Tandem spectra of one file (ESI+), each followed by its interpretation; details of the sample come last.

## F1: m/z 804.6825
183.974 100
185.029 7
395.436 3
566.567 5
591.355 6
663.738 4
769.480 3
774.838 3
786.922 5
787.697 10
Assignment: Tentative composition C46H95NO7P+. A better scan would help confirm this. Observed at 74.7 min.

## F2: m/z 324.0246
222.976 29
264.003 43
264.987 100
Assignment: Candidate ion formulas, none certain: C8H16KNO8P+ 0.42. Neutral losses: C2H4O2 to 264.003. Observed at 74.7 min.

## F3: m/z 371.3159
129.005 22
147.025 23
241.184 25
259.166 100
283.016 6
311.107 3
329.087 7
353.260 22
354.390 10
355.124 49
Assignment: The ion is C22H43O4+. A better scan would help confirm this. Some main peaks are unassigned, so the spectrum may be mixed. Observed at 74.8 min.

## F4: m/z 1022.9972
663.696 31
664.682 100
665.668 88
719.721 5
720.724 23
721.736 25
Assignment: The ion is C65H130NO6+. The selected precursor is its M+2 isotope peak. Observed at 74.9 min.

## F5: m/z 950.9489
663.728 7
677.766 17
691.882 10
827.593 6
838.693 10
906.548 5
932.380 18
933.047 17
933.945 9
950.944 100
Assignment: Tentative composition C61H124NO5+. A better scan would help confirm this. Observed at 74.9 min.

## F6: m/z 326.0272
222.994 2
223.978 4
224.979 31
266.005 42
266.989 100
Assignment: Reads as inorganic or metal-containing ion. A better scan would help confirm this. (p = 0.78). Observed at 75.0 min.

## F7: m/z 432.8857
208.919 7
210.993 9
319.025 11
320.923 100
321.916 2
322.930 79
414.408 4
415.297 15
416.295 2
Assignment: Reads as inorganic or metal-containing ion. A better scan would help confirm this. (p = 0.78). Observed at 75.1 min.

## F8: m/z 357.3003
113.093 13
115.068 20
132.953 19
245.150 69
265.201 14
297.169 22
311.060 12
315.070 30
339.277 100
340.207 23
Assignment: The ion is C21H41O4+. A better scan would help confirm this. Some main peaks are unassigned, so the spectrum may be mixed. Observed at 75.1 min.

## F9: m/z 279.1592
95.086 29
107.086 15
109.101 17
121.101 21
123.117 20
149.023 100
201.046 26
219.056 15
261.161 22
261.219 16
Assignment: C16H23O4+; most likely C16H22O4 as [M+H]+. No structure assigned. Class: Benzene and substituted derivatives. (p = 0.82). Observed at 75.2 min.
Annotated peaks: 149.023 = C8H5O3+ | 123.117 = C9H15+ | 121.101 = C9H13+ | 109.101 = C8H13+ | 107.086 = C8H11+ | 95.086 = C7H11+
Chance of each structure for C16H22O4 [M+H]+: 0.13 Dibutyl phthalate, CCCCOC(=O)c1ccccc1C(=O)OCCCC | 0.03 Diisobutyl phthalate, CC(C)COC(=O)c1ccccc1C(=O)OCC(C)C | 0.84 something else

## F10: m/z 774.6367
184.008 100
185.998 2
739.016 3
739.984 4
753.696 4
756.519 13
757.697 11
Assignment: Tentative composition C44H89NO7P+. A better scan would help confirm this. Observed at 75.2 min.

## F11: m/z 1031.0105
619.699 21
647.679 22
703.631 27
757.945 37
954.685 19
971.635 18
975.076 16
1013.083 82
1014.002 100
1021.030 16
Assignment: Tentative composition C67H132NO5+. Observed at 75.3 min.

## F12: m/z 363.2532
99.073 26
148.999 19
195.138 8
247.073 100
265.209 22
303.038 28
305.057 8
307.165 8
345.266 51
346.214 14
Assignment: Tentative composition C22H35O4+. A better scan would help confirm this. Some main peaks are unassigned, so the spectrum may be mixed. Observed at 75.4 min.

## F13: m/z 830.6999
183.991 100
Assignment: Tentative composition C48H97NO7P+. A better scan would help confirm this. (p = 0.88). Observed at 75.4 min.
Annotated peaks: 183.991 = C7H5O4P+•

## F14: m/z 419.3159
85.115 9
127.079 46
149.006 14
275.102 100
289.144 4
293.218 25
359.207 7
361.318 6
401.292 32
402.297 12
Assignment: The ion is C26H43O4+. A better scan would help confirm this. Some main peaks are unassigned, so the spectrum may be mixed. Observed at 75.4 min.

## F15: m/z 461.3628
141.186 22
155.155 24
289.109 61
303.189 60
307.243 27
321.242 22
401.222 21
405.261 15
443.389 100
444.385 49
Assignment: The ion is C29H49O4+. A better scan would help confirm this. Some main peaks are unassigned, so the spectrum may be mixed. Observed at 75.5 min.

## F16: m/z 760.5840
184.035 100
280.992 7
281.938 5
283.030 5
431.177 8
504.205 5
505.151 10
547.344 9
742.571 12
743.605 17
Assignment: Tentative composition C42H83NO8P+. A better scan would help confirm this. Observed at 75.6 min.

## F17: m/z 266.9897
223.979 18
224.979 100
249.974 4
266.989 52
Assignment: Reads as inorganic or metal-containing ion. (p = 0.80). Observed at 75.6 min.

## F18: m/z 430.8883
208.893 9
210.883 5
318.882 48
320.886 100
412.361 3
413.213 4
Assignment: Reads as inorganic or metal-containing ion. A better scan would help confirm this. (p = 0.78). Observed at 75.7 min.

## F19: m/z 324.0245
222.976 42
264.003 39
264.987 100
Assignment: Candidate ion formulas, none certain: C8H16KNO8P+ 0.68. The first would be C8H16NO8P as [M+K]+. Assuming C8H16KNO8P+: assigned ions: 264.987 C6H11KO7P+, 264.003 C6H12KNO6P+, 222.976 C4H9KO6P+. Neutral losses: C2H4O2 to 264.003. Observed at 75.8 min.

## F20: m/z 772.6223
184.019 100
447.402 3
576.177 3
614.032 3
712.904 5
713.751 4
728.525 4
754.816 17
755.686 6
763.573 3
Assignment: Tentative composition C44H87NO7P+. A better scan would help confirm this. Observed at 75.8 min.

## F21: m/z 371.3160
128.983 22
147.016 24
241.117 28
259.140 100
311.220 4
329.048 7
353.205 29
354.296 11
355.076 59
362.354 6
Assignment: The ion is C22H43O4+. A better scan would help confirm this. Some main peaks are unassigned, so the spectrum may be mixed. Observed at 75.9 min.

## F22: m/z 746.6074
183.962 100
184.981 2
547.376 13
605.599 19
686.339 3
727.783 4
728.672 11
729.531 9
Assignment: Tentative composition C42H85NO7P+. A better scan would help confirm this. Some main peaks are unassigned, so the spectrum may be mixed. Observed at 76.0 min.

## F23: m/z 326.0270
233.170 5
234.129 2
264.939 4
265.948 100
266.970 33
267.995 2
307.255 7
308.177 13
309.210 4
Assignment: Reads as inorganic or metal-containing ion. A better scan would help confirm this. (p = 0.78). Observed at 76.1 min.

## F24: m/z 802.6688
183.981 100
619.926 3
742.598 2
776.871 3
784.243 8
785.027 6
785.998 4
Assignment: Tentative composition C46H93NO7P+. A better scan would help confirm this. Observed at 76.1 min.

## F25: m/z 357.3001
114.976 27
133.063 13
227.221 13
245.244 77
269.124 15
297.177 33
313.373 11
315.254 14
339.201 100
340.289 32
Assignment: Tentative composition C21H41O4+. Some main peaks are unassigned, so the spectrum may be mixed. Observed at 76.1 min.

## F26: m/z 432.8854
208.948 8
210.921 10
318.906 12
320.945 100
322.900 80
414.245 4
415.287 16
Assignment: Reads as inorganic or metal-containing ion. A better scan would help confirm this. (p = 0.78). Observed at 76.1 min.

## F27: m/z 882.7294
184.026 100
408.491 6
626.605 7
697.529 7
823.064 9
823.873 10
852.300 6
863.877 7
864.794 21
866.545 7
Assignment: Tentative composition C52H101NO7P+. A better scan would help confirm this. Observed at 76.2 min.

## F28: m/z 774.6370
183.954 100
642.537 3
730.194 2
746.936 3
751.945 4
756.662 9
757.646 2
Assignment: Tentative composition C44H89NO7P+. A better scan would help confirm this. Observed at 76.2 min.

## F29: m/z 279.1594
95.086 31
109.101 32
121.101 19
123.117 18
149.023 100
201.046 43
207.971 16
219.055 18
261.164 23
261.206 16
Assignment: C16H23O4+; most likely C16H22O4 as [M+H]+. No structure assigned. Class: Benzene and substituted derivatives. (p = 0.94). Observed at 76.2 min.
Annotated peaks: 149.023 = C8H5O3+ | 123.117 = C9H15+ | 121.101 = C9H13+ | 109.101 = C8H13+ | 95.086 = C7H11+
Chance of each structure for C16H22O4 [M+H]+: 0.30 Dibutyl phthalate, CCCCOC(=O)c1ccccc1C(=O)OCCCC | 0.07 Diisobutyl phthalate, CC(C)COC(=O)c1ccccc1C(=O)OCC(C)C | 0.63 something else

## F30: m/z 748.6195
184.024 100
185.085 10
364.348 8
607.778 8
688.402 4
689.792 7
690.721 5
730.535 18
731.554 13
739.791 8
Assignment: Tentative composition C42H87NO7P+. A better scan would help confirm this. Observed at 76.4 min.

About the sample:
Organism or sample type: Homo sapiens
MS platform: LTQ Orbitrap Velos
Time: 0 h
Material: cultured lung cells, lipid extract
Strain: Calu-3
Treatment: mock infection
Extract: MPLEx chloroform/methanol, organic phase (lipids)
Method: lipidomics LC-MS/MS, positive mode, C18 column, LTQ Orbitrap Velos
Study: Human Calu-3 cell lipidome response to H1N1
Keywords: omics, lipidomics, H7N9
